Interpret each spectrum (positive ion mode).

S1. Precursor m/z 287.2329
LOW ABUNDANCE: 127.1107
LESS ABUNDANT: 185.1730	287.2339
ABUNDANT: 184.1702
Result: Likely carboxymethyl-dimethyl-[3-(octanoylamino)propyl]azanium, CCCCCCCC(=O)NCCC[N+](C)(C)CC(=O)[O-] (C15H30N2O3, [M+H]+). RT 3.3 min.
Peak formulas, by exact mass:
  287.2339 precursor
  184.1702 C11H22NO+
Candidates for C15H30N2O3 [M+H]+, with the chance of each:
  82% carboxymethyl-dimethyl-[3-(octanoylamino)propyl]azanium, CCCCCCCC(=O)NCCC[N+](C)(C)CC(=O)[O-]
  18% none of these

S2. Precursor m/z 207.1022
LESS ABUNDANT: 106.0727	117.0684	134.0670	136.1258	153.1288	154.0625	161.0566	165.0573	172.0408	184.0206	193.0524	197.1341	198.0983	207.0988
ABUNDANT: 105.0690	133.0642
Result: C12H15O3+; most likely C12H14O3 as [M+H]+. No structure assigned. RT 3.5 min.
Peak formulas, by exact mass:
  133.0642 C9H9O+ (C3H6O2 lost)
  117.0684 C9H9+ (C3H6O3 lost)
  105.0690 C8H9+
Candidates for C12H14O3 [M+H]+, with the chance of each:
  39% Ethyl methylphenylglycidate, CCOC(=O)C1OC1(C)c1ccccc1
  61% none of these

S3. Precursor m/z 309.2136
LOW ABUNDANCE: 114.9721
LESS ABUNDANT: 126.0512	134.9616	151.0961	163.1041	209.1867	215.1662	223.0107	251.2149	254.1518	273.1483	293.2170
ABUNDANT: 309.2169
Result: Best ion formula, uncertain: C15H30N2NaO3+. A better scan would help confirm this. RT 3.4 min.

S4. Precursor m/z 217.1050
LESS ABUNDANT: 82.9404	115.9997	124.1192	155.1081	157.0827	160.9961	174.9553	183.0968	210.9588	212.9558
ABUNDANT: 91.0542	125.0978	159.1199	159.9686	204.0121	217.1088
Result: Neutral losses: C2H4O2 to 157.0827. Fragments with one fitting formula: 91.0542 C7H7+. RT 3.5 min.

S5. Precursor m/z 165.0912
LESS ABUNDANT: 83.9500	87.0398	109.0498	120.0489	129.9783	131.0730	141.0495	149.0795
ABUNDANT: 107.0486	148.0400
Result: Best ion formula, uncertain: C10H13O2+. Much of the strong signal is not assigned to this ion. RT 3.1 min.

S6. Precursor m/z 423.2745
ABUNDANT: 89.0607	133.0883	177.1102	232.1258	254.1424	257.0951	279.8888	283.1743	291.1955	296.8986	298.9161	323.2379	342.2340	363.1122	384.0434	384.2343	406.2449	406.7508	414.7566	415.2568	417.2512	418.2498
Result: Neutral losses: NH3 to 406.2449. Fragments with one fitting formula: 89.0607 C4H9O2+. RT 3.3 min.

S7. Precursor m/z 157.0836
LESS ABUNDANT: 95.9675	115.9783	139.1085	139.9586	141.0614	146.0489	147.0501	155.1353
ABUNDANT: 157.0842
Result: Best ion formula, uncertain: C6H14NaO3+. This ion alone may not settle the call. RT 3.3 min.

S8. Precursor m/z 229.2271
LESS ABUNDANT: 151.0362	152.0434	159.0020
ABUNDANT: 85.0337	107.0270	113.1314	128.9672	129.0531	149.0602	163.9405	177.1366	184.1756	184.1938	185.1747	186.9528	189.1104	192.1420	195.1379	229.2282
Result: Composition C13H29N2O+; not identified further. A better scan would help confirm this. Much of the strong signal is not assigned to this ion. RT 3.5 min.

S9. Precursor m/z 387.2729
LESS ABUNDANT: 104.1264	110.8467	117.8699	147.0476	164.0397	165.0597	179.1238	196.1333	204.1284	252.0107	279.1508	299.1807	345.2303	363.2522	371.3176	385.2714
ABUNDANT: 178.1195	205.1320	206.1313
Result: Composition C20H36N4NaO2+; not identified further. A better scan would help confirm this. RT 3.4 min.
Peak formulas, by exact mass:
  196.1333 C11H18NO2+
  178.1195 C9H17NNaO+

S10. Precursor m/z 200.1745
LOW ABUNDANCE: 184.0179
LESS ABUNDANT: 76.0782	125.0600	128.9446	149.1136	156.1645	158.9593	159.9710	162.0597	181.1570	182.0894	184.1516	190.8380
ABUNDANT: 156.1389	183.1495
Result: Best ion formula, uncertain: C10H22N3O+. This ion alone may not settle the call. RT 3.4 min.
Peak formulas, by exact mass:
  183.1495 C10H19N2O+ (NH3 lost)
  156.1389 C9H18NO+ (CH4N2 lost)

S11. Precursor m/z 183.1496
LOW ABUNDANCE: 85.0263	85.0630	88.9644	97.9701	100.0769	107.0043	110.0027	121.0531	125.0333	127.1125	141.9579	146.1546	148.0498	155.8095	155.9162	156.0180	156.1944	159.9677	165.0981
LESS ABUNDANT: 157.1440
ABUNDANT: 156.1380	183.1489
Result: C10H19N2O+; most likely C10H18N2O as [M+H]+. No structure assigned. A better scan would help confirm this. RT 3.4 min.
Peak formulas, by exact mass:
  183.1489 precursor
  156.1380 C9H18NO+ (HCN lost)

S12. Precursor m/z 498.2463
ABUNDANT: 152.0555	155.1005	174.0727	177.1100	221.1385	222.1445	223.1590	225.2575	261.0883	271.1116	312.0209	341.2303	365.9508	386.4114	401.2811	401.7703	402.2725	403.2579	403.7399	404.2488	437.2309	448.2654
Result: No confident match or formula. RT 3.1 min.

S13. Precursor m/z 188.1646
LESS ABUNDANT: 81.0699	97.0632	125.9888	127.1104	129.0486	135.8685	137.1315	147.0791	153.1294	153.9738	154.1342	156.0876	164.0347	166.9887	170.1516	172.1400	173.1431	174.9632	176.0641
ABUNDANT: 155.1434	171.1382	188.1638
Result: Composition C10H22NO2+; not identified further. RT 3.8 min.

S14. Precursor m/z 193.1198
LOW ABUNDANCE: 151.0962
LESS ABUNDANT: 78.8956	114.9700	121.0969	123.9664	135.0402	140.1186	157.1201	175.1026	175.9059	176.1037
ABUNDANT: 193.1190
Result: Composition C10H18NaO2+; not identified further. This ion alone may not settle the call. RT 3.7 min.

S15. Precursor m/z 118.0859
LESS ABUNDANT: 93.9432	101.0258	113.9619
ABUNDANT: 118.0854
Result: Best ion formula, uncertain: C5H12NO2+. A better scan would help confirm this. RT 3.7 min.

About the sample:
Organism listed for the study: Homo sapiens
MS platform: maXis
Sample: material: personal beauty product; method: UPLC-Q-TOF maXis positive mode
Dataset: Personal Beauty products used during T0 and T7-T9
